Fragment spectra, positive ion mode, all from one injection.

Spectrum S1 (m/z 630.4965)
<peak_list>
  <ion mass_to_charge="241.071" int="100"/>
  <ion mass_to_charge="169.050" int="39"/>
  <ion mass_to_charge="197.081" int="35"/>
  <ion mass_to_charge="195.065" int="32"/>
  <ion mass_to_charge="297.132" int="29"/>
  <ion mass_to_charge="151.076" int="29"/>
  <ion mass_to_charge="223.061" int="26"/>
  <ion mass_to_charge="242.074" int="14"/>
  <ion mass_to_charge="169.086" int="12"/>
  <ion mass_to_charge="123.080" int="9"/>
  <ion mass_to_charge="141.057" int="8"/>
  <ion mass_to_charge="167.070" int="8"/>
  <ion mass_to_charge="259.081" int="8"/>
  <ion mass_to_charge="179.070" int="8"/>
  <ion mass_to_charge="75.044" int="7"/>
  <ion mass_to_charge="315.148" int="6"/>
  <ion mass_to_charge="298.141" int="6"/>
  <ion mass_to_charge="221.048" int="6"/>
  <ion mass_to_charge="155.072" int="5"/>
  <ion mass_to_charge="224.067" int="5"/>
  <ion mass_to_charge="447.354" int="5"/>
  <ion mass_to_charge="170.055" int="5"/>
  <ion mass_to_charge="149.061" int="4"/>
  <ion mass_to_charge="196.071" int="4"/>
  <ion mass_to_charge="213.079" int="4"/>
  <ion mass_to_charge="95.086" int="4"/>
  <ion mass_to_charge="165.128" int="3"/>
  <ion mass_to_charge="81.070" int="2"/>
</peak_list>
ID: Ion C35H68NO8+, likely [M+NH4]+ of C35H64O8; structure open. Confidence 0.80. Eluted at 388 s.
Peaks: m/z 75.044 C3H7O2+; m/z 123.080 C8H11O+; m/z 151.076 C9H11O2+; m/z 167.070 C9H11O3+; m/z 169.050 C8H9O4+; m/z 169.086 C9H13O3+; m/z 179.070 C10H11O3+; m/z 195.065 C10H11O4+; m/z 197.081 C10H13O4+; m/z 223.061 C11H11O5+; m/z 241.071 C11H13O6+; m/z 259.081 C11H15O7+; m/z 297.132 C15H21O6+

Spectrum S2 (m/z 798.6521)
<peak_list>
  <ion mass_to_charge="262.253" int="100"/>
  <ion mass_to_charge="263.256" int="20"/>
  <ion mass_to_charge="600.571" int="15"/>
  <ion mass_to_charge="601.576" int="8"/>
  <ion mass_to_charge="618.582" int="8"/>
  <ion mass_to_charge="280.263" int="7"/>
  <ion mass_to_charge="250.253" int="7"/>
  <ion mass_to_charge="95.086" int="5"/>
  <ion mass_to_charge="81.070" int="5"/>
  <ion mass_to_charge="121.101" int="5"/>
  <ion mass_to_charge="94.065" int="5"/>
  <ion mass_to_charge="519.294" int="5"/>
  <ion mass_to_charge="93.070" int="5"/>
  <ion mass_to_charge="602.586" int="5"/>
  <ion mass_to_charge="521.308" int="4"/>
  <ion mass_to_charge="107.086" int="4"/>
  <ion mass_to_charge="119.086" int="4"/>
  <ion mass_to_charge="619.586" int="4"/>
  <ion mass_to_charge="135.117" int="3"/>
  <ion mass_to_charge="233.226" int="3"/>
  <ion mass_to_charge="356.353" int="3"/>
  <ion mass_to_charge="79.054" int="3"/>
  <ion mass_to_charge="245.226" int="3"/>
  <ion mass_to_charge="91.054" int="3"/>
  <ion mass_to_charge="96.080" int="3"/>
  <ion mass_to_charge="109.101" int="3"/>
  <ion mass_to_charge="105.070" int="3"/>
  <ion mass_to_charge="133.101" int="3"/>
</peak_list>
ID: A weak lead: HexCer 40:2;O3, C46H87NO9, [M+H]+. Confidence 0.51. Eluted at 389 s.
Peaks: m/z 81.070 C6H9+; m/z 93.070 C7H9+; m/z 94.065 C6H8N+; m/z 95.086 C7H11+; m/z 107.086 C8H11+; m/z 121.101 C9H13+; m/z 250.253 C17H32N+; m/z 262.253 C18H32N+; m/z 280.263 C18H34NO+; m/z 600.571 C40H74NO2+; m/z 601.576 C37H77O5+; m/z 602.586 C40H76NO2+; m/z 618.582 C40H76NO3+

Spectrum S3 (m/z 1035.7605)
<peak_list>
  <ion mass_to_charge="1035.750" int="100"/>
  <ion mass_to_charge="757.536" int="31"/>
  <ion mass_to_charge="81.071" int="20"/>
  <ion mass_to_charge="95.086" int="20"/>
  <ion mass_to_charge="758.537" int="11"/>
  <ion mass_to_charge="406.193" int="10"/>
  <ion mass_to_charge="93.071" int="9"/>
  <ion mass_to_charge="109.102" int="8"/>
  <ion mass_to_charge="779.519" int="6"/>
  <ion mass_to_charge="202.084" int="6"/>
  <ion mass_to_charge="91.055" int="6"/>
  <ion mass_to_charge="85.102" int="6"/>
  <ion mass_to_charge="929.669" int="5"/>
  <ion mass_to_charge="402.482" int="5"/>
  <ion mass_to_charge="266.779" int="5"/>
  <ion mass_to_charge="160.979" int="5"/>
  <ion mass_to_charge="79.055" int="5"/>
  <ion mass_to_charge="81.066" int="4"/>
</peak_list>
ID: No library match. Formula: undetermined. Fragments with one fitting formula: 95.086 C7H11+, 93.071 C7H9+, 91.055 C7H7+, 85.102 C6H13+, 81.071 C6H9+, 79.055 C6H7+. Possible markers: 91.055 (benzyl or tropylium). Eluted at 390 s.

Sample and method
Species: Zea mays with Bacillus subtilis
Instrument: Q-Exactive
Study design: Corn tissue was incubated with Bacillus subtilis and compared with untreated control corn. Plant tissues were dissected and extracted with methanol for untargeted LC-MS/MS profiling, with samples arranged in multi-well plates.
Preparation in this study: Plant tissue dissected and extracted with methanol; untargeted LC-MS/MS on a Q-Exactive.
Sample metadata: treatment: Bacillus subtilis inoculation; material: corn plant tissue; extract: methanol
Study: Corn-Bacillus Interaction V
Accession: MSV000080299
